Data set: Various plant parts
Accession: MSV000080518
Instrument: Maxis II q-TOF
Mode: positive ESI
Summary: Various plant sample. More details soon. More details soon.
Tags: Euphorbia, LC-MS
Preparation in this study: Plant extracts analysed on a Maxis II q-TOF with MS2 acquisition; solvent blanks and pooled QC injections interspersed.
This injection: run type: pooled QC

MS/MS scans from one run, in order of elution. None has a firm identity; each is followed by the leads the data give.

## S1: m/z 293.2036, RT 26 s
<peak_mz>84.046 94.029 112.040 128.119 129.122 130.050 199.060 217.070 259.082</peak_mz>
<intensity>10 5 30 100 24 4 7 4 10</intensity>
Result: Low-mass fragments fit 84.046 C4H6NO+.

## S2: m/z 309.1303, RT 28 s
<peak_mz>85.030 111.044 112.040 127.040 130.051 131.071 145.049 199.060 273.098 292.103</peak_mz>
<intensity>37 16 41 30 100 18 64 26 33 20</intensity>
<label>"C4H5O2+" "C6H7O2+" "C5H6NO2+" "C6H7O3+" "C5H8NO3+" "C6H11O3+" "C6H9O4+" "C9H11O5+" "" "C11H18NO8+ (loss of NH3)"</label>
Result: Likely formula C11H17NO8 ([M+NH4]+, ion C11H21N2O8+). Estimated probability 0.75.

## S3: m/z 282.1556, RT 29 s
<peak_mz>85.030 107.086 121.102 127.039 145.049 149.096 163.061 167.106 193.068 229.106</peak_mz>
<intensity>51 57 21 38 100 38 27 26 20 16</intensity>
<label>"C4H5O2+" "C8H11+" "C9H13+" "C6H7O3+" "C6H9O4+" "C10H13O+" "C6H11O5+" "C10H15O2+" "C7H13O6+ (loss of C4H11NO)" "C11H17O5+ (loss of 2 H2O + NH3)"</label>
Result: Tentative composition C11H24NO7+. Estimated probability 0.75.

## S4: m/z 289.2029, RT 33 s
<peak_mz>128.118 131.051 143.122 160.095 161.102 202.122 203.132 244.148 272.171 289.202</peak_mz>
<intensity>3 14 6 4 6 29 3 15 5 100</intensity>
<label>"C6H14N3+" "C9H7O+" "" "" "" "C13H16NO+ (loss of C3H9N3)" "" "" "" "C16H25N4O+ (precursor)"</label>
Result: Likely formula C16H24N4O ([M+H]+, ion C16H25N4O+). A better scan would help confirm this. Estimated probability 0.88.
Possible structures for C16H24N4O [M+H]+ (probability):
  CCNC(=N)NCCCCNC(=O)C=Cc1ccccc1 (in silico): 0.13
  not listed: 0.87

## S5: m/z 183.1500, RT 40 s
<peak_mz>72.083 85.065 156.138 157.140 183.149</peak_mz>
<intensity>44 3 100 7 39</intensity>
<label>"" "" "C9H18NO+ (loss of HCN)" "" "C10H19N2O+ (precursor)"</label>
Result: Tentative composition C10H19N2O+. Estimated probability 0.59.

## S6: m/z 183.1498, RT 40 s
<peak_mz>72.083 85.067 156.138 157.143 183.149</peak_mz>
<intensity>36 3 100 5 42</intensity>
<label>"" "" "C9H18NO+ (loss of HCN)" "" "C10H19N2O+ (precursor)"</label>
Result: Likely formula C10H18N2O ([M+H]+, ion C10H19N2O+). A better scan would help confirm this. Estimated probability 0.92.
Possible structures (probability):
  N-(1-cyano-2-methylpropyl)-3-methylbutanamide, CC(C)CC(=O)NC(C#N)C(C)C as [M+H]+: 0.07
  Valrocemide, CCCC(CCC)C(=O)NCC(N)=O as [M+H-H2O]+: 0.04
  N-(1-cyano-2-methylpropyl)-2,2-dimethylpropanamide, CC(C)C(C#N)NC(=O)C(C)(C)C as [M+H]+: 0.03
  not listed: 0.86

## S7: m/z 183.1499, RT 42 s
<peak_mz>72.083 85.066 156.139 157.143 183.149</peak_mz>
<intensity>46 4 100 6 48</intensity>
<label>"" "" "C9H18NO+ (loss of HCN)" "" "C10H19N2O+ (precursor)"</label>
Result: Tentative composition C10H19N2O+. Estimated probability 0.59.

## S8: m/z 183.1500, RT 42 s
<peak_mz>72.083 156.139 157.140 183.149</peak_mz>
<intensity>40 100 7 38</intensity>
<label>"" "C9H18NO+ (loss of HCN)" "" "C10H19N2O+ (precursor)"</label>
Result: Likely formula C10H18N2O ([M+H]+, ion C10H19N2O+). A better scan would help confirm this. Estimated probability 0.91.
Possible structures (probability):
  N-(1-cyano-2-methylpropyl)-3-methylbutanamide, CC(C)CC(=O)NC(C#N)C(C)C as [M+H]+: 0.07
  Valrocemide, CCCC(CCC)C(=O)NCC(N)=O as [M+H-H2O]+: 0.04
  N-(1-cyano-2-methylpropyl)-2,2-dimethylpropanamide, CC(C)C(C#N)NC(=O)C(C)(C)C as [M+H]+: 0.03
  not listed: 0.86

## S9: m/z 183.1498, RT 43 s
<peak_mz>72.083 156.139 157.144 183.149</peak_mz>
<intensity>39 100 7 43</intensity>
<label>"" "C9H18NO+ (loss of HCN)" "" "C10H19N2O+ (precursor)"</label>
Result: Likely formula C10H18N2O ([M+H]+, ion C10H19N2O+). A better scan would help confirm this. Estimated probability 0.92.
Possible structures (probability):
  N-(1-cyano-2-methylpropyl)-3-methylbutanamide, CC(C)CC(=O)NC(C#N)C(C)C as [M+H]+: 0.07
  Valrocemide, CCCC(CCC)C(=O)NCC(N)=O as [M+H-H2O]+: 0.04
  N-(1-cyano-2-methylpropyl)-2,2-dimethylpropanamide, CC(C)C(C#N)NC(=O)C(C)(C)C as [M+H]+: 0.03
  not listed: 0.86

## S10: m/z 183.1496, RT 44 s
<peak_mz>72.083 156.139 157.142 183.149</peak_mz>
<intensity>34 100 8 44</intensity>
<label>"" "C9H18NO+ (loss of HCN)" "" "C10H19N2O+ (precursor)"</label>
Result: Likely formula C10H18N2O ([M+H]+, ion C10H19N2O+). A better scan would help confirm this. Estimated probability 0.92.
Possible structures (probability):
  N-(1-cyano-2-methylpropyl)-3-methylbutanamide, CC(C)CC(=O)NC(C#N)C(C)C as [M+H]+: 0.07
  Valrocemide, CCCC(CCC)C(=O)NCC(N)=O as [M+H-H2O]+: 0.04
  N-(1-cyano-2-methylpropyl)-2,2-dimethylpropanamide, CC(C)C(C#N)NC(=O)C(C)(C)C as [M+H]+: 0.03
  not listed: 0.86

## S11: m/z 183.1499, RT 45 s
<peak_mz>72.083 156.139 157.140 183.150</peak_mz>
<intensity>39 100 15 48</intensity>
<label>"" "C9H18NO+ (loss of HCN)" "" "C10H19N2O+ (precursor)"</label>
Result: Likely formula C10H18N2O ([M+H]+, ion C10H19N2O+). A better scan would help confirm this. Estimated probability 0.92.
Possible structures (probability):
  N-(1-cyano-2-methylpropyl)-3-methylbutanamide, CC(C)CC(=O)NC(C#N)C(C)C as [M+H]+: 0.07
  Valrocemide, CCCC(CCC)C(=O)NCC(N)=O as [M+H-H2O]+: 0.04
  N-(1-cyano-2-methylpropyl)-2,2-dimethylpropanamide, CC(C)C(C#N)NC(=O)C(C)(C)C as [M+H]+: 0.03
  not listed: 0.86

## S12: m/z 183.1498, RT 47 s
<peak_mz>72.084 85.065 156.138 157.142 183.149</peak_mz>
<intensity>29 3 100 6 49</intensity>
<label>"" "" "C9H18NO+ (loss of HCN)" "" "C10H19N2O+ (precursor)"</label>
Result: Likely formula C10H18N2O ([M+H]+, ion C10H19N2O+). A better scan would help confirm this. Estimated probability 0.91.
Possible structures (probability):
  N-(1-cyano-2-methylpropyl)-3-methylbutanamide, CC(C)CC(=O)NC(C#N)C(C)C as [M+H]+: 0.07
  Valrocemide, CCCC(CCC)C(=O)NCC(N)=O as [M+H-H2O]+: 0.04
  N-(1-cyano-2-methylpropyl)-2,2-dimethylpropanamide, CC(C)C(C#N)NC(=O)C(C)(C)C as [M+H]+: 0.03
  not listed: 0.86

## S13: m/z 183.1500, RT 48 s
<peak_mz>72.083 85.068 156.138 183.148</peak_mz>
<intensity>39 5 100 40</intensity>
<label>"" "" "C9H18NO+ (loss of HCN)" "C10H19N2O+ (precursor)"</label>
Result: Likely formula C10H18N2O ([M+H]+, ion C10H19N2O+). A better scan would help confirm this. Estimated probability 0.92.
Possible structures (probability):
  N-(1-cyano-2-methylpropyl)-3-methylbutanamide, CC(C)CC(=O)NC(C#N)C(C)C as [M+H]+: 0.07
  Valrocemide, CCCC(CCC)C(=O)NCC(N)=O as [M+H-H2O]+: 0.04
  N-(1-cyano-2-methylpropyl)-2,2-dimethylpropanamide, CC(C)C(C#N)NC(=O)C(C)(C)C as [M+H]+: 0.03
  not listed: 0.86

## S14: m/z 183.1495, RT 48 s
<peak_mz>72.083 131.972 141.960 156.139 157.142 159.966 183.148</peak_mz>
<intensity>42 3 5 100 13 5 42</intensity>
<label>"" "" "" "C9H18NO+ (loss of HCN)" "" "" "C10H19N2O+ (precursor)"</label>
Result: Likely formula C10H18N2O ([M+H]+, ion C10H19N2O+). A better scan would help confirm this. Estimated probability 0.92.
Possible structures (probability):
  N-(1-cyano-2-methylpropyl)-3-methylbutanamide, CC(C)CC(=O)NC(C#N)C(C)C as [M+H]+: 0.07
  Valrocemide, CCCC(CCC)C(=O)NCC(N)=O as [M+H-H2O]+: 0.04
  N-(1-cyano-2-methylpropyl)-2,2-dimethylpropanamide, CC(C)C(C#N)NC(=O)C(C)(C)C as [M+H]+: 0.03
  not listed: 0.86

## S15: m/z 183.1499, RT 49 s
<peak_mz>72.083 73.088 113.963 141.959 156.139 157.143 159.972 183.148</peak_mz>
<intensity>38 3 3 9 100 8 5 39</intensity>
<label>"" "" "" "" "C9H18NO+ (loss of HCN)" "" "" "C10H19N2O+ (precursor)"</label>
Result: Likely formula C10H18N2O ([M+H]+, ion C10H19N2O+). A better scan would help confirm this. Estimated probability 0.92.
Possible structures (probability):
  N-(1-cyano-2-methylpropyl)-3-methylbutanamide, CC(C)CC(=O)NC(C#N)C(C)C as [M+H]+: 0.07
  Valrocemide, CCCC(CCC)C(=O)NCC(N)=O as [M+H-H2O]+: 0.04
  N-(1-cyano-2-methylpropyl)-2,2-dimethylpropanamide, CC(C)C(C#N)NC(=O)C(C)(C)C as [M+H]+: 0.03
  not listed: 0.86

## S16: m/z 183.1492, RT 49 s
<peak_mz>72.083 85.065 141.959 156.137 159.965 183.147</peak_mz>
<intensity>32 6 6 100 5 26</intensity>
<label>"" "C5H9O+ (loss of C5H10N2)" "" "C9H18NO+ (loss of HCN)" "" "C10H19N2O+ (precursor)"</label>
Result: Likely formula C10H18N2O ([M+H]+, ion C10H19N2O+). A better scan would help confirm this. Estimated probability 0.92.
Possible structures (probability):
  N-(1-cyano-2-methylpropyl)-3-methylbutanamide, CC(C)CC(=O)NC(C#N)C(C)C as [M+H]+: 0.07
  Valrocemide, CCCC(CCC)C(=O)NCC(N)=O as [M+H-H2O]+: 0.04
  N-(1-cyano-2-methylpropyl)-2,2-dimethylpropanamide, CC(C)C(C#N)NC(=O)C(C)(C)C as [M+H]+: 0.03
  not listed: 0.86

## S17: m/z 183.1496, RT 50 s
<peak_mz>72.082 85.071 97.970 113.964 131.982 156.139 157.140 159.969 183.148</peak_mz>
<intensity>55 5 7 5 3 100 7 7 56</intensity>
<label>"C4H10N+" "" "" "" "" "C9H18NO+ (loss of HCN)" "" "" "C10H19N2O+ (precursor)"</label>
Result: Likely formula C10H18N2O ([M+H]+, ion C10H19N2O+). A better scan would help confirm this. Estimated probability 0.92.
Possible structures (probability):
  N-(1-cyano-2-methylpropyl)-3-methylbutanamide, CC(C)CC(=O)NC(C#N)C(C)C as [M+H]+: 0.07
  Valrocemide, CCCC(CCC)C(=O)NCC(N)=O as [M+H-H2O]+: 0.04
  N-(1-cyano-2-methylpropyl)-2,2-dimethylpropanamide, CC(C)C(C#N)NC(=O)C(C)(C)C as [M+H]+: 0.03
  not listed: 0.86

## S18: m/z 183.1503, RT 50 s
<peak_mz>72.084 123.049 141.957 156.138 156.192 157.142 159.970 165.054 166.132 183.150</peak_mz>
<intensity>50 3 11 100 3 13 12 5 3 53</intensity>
<label>"" "" "" "C9H18NO+ (loss of HCN)" "" "" "" "" "" "C10H19N2O+ (precursor)"</label>
Result: Likely formula C10H18N2O ([M+H]+, ion C10H19N2O+). A better scan would help confirm this. Estimated probability 0.90.
Possible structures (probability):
  N-(1-cyano-2-methylpropyl)-3-methylbutanamide, CC(C)CC(=O)NC(C#N)C(C)C as [M+H]+: 0.07
  Valrocemide, CCCC(CCC)C(=O)NCC(N)=O as [M+H-H2O]+: 0.04
  N-(1-cyano-2-methylpropyl)-2,2-dimethylpropanamide, CC(C)C(C#N)NC(=O)C(C)(C)C as [M+H]+: 0.03
  not listed: 0.86

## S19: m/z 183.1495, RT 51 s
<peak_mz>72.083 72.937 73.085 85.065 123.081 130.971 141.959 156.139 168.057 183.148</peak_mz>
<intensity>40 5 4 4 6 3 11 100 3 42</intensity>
<label>"" "" "" "C5H9O+ (loss of C5H10N2)" "C8H11O+ (loss of C2H8N2)" "" "" "C9H18NO+ (loss of HCN)" "" "C10H19N2O+ (precursor)"</label>
Result: Likely formula C10H18N2O ([M+H]+, ion C10H19N2O+). A better scan would help confirm this. Estimated probability 0.92.
Possible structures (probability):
  N-(1-cyano-2-methylpropyl)-3-methylbutanamide, CC(C)CC(=O)NC(C#N)C(C)C as [M+H]+: 0.07
  Valrocemide, CCCC(CCC)C(=O)NCC(N)=O as [M+H-H2O]+: 0.04
  N-(1-cyano-2-methylpropyl)-2,2-dimethylpropanamide, CC(C)C(C#N)NC(=O)C(C)(C)C as [M+H]+: 0.03
  not listed: 0.86

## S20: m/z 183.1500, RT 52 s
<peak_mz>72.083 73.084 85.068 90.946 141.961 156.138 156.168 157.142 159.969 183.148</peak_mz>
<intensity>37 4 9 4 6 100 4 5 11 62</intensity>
<label>"" "" "" "" "" "C9H18NO+ (loss of HCN)" "" "" "" "C10H19N2O+ (precursor)"</label>
Result: Likely formula C10H18N2O ([M+H]+, ion C10H19N2O+). A better scan would help confirm this. Estimated probability 0.92.
Possible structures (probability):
  N-(1-cyano-2-methylpropyl)-3-methylbutanamide, CC(C)CC(=O)NC(C#N)C(C)C as [M+H]+: 0.07
  Valrocemide, CCCC(CCC)C(=O)NCC(N)=O as [M+H-H2O]+: 0.04
  N-(1-cyano-2-methylpropyl)-2,2-dimethylpropanamide, CC(C)C(C#N)NC(=O)C(C)(C)C as [M+H]+: 0.03
  not listed: 0.86

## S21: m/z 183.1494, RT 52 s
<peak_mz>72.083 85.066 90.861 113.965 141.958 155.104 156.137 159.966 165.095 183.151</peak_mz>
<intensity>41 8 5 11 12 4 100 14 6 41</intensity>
<label>"" "C5H9O+ (loss of C5H10N2)" "" "" "" "" "C9H18NO+ (loss of HCN)" "" "" "C10H19N2O+ (precursor)"</label>
Result: Likely formula C10H18N2O ([M+H]+, ion C10H19N2O+). A better scan would help confirm this. Estimated probability 0.92.
Possible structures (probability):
  N-(1-cyano-2-methylpropyl)-3-methylbutanamide, CC(C)CC(=O)NC(C#N)C(C)C as [M+H]+: 0.07
  Valrocemide, CCCC(CCC)C(=O)NCC(N)=O as [M+H-H2O]+: 0.04
  N-(1-cyano-2-methylpropyl)-2,2-dimethylpropanamide, CC(C)C(C#N)NC(=O)C(C)(C)C as [M+H]+: 0.03
  not listed: 0.86

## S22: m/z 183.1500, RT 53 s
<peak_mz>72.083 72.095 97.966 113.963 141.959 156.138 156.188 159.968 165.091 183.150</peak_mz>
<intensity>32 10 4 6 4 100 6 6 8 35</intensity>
<label>"" "" "" "" "" "C9H18NO+ (loss of HCN)" "" "" "" "C10H19N2O+ (precursor)"</label>
Result: Likely formula C10H18N2O ([M+H]+, ion C10H19N2O+). A better scan would help confirm this. Estimated probability 0.92.
Possible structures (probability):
  N-(1-cyano-2-methylpropyl)-3-methylbutanamide, CC(C)CC(=O)NC(C#N)C(C)C as [M+H]+: 0.07
  Valrocemide, CCCC(CCC)C(=O)NCC(N)=O as [M+H-H2O]+: 0.04
  N-(1-cyano-2-methylpropyl)-2,2-dimethylpropanamide, CC(C)C(C#N)NC(=O)C(C)(C)C as [M+H]+: 0.03
  not listed: 0.86

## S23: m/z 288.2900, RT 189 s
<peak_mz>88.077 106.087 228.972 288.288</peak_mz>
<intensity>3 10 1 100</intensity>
<label>"C4H10NO+" "C4H12NO2+" "" "C17H38NO2+ (precursor)"</label>
Result: Composition C17H38NO2+; not identified further. Estimated probability 1.00.
Possible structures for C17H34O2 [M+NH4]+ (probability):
  FA 17:0, CCCCCCCCCCCCCCCCC(=O)O: 0.26
  Methyl hexadecanoate, CCCCCCCCCCCCCCCC(=O)OC: 0.20
  not listed: 0.54

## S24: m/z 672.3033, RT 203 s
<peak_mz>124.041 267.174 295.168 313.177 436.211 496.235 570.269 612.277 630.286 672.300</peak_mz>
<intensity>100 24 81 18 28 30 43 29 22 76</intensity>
<label>"" "C19H23O+" "C20H23O2+" "C20H25O3+" "C26H30NO5+" "" "C31H40NO9+" "C33H42NO10+ (loss of C2H4O2)" "C33H44NO11+ (loss of C2H2O)" "C35H46NO12+ (precursor)"</label>
Result: Tentative composition C35H46NO12+. Estimated probability 0.75.

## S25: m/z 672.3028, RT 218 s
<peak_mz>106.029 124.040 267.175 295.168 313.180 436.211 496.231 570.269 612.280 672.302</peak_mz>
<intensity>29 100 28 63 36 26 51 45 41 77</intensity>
<label>"C6H4NO+" "C6H6NO2+" "C19H23O+" "C20H23O2+" "C20H25O3+" "C26H30NO5+" "C28H34NO7+" "C31H40NO9+" "C33H42NO10+ (loss of C2H4O2)" "C35H46NO12+ (precursor)"</label>
Result: Tentative composition C35H46NO12+. Estimated probability 0.75.

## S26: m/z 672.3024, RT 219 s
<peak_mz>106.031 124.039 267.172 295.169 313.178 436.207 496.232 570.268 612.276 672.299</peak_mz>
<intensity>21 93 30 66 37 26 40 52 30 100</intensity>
<label>"" "C6H6NO2+" "C19H23O+" "C20H23O2+" "C20H25O3+" "" "" "C31H40NO9+" "C33H42NO10+ (loss of C2H4O2)" "C35H46NO12+ (precursor)"</label>
Result: Tentative composition C35H46NO12+. Estimated probability 0.75.

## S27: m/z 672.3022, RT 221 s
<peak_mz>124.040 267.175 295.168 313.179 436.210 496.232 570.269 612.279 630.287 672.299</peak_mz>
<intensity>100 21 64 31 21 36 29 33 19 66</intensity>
<label>"C6H6NO2+" "C19H23O+" "C20H23O2+" "C20H25O3+" "C26H30NO5+" "" "C31H40NO9+" "C33H42NO10+ (loss of C2H4O2)" "C33H44NO11+ (loss of C2H2O)" "C35H46NO12+ (precursor)"</label>
Result: Tentative composition C35H46NO12+. Estimated probability 0.75.

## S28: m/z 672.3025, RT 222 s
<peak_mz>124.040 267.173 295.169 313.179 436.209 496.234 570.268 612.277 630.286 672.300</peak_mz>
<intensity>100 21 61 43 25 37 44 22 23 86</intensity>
<label>"C6H6NO2+" "C19H23O+" "C20H23O2+" "C20H25O3+" "C26H30NO5+" "" "C31H40NO9+" "C33H42NO10+ (loss of C2H4O2)" "C33H44NO11+ (loss of C2H2O)" "C35H46NO12+ (precursor)"</label>
Result: Tentative composition C35H46NO12+. Estimated probability 0.75.

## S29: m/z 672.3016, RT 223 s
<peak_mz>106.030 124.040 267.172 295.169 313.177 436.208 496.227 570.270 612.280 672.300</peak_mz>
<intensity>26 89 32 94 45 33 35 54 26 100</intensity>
<label>"C6H4NO+" "C6H6NO2+" "C19H23O+" "C20H23O2+" "C20H25O3+" "" "C28H34NO7+" "C31H40NO9+" "C33H42NO10+ (loss of C2H4O2)" "C35H46NO12+ (precursor)"</label>
Result: Tentative composition C35H46NO12+. Estimated probability 0.75.

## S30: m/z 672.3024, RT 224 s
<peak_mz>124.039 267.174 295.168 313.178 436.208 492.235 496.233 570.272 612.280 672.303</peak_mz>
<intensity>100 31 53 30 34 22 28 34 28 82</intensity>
<label>"C6H6NO2+" "C19H23O+" "C20H23O2+" "C20H25O3+" "" "C29H34NO6+" "" "C31H40NO9+" "C33H42NO10+ (loss of C2H4O2)" "C35H46NO12+ (precursor)"</label>
Result: Tentative composition C35H46NO12+. Estimated probability 0.75.

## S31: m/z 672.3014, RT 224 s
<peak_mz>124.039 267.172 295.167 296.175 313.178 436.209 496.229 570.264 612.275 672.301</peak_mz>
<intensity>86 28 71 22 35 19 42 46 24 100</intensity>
<label>"C6H6NO2+" "C19H23O+" "C20H23O2+" "" "C20H25O3+" "C26H30NO5+" "C28H34NO7+" "C31H40NO9+" "C33H42NO10+ (loss of C2H4O2)" "C35H46NO12+ (precursor)"</label>
Result: Tentative composition C35H46NO12+. Estimated probability 0.75.

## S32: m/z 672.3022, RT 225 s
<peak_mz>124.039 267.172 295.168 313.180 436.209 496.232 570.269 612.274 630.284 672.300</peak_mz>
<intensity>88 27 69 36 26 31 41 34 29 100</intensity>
<label>"C6H6NO2+" "C19H23O+" "C20H23O2+" "C20H25O3+" "C26H30NO5+" "C28H34NO7+" "C31H40NO9+" "C33H42NO10+ (loss of C2H4O2)" "C33H44NO11+ (loss of C2H2O)" "C35H46NO12+ (precursor)"</label>
Result: Tentative composition C35H46NO12+. Estimated probability 0.75.

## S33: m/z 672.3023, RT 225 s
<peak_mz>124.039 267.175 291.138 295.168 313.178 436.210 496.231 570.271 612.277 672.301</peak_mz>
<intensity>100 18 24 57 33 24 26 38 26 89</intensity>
<label>"C6H6NO2+" "C19H23O+" "C20H19O2+" "C20H23O2+" "C20H25O3+" "C26H30NO5+" "C28H34NO7+" "C31H40NO9+" "C33H42NO10+ (loss of C2H4O2)" "C35H46NO12+ (precursor)"</label>
Result: Tentative composition C35H46NO12+. Estimated probability 0.75.

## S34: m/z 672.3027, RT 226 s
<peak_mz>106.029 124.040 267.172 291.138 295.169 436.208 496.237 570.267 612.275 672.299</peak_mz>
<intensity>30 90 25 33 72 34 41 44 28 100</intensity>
<label>"C6H4NO+" "C6H6NO2+" "C19H23O+" "C20H19O2+" "C20H23O2+" "" "" "C31H40NO9+" "C33H42NO10+ (loss of C2H4O2)" "C35H46NO12+ (precursor)"</label>
Result: Tentative composition C35H46NO12+. Estimated probability 0.75.
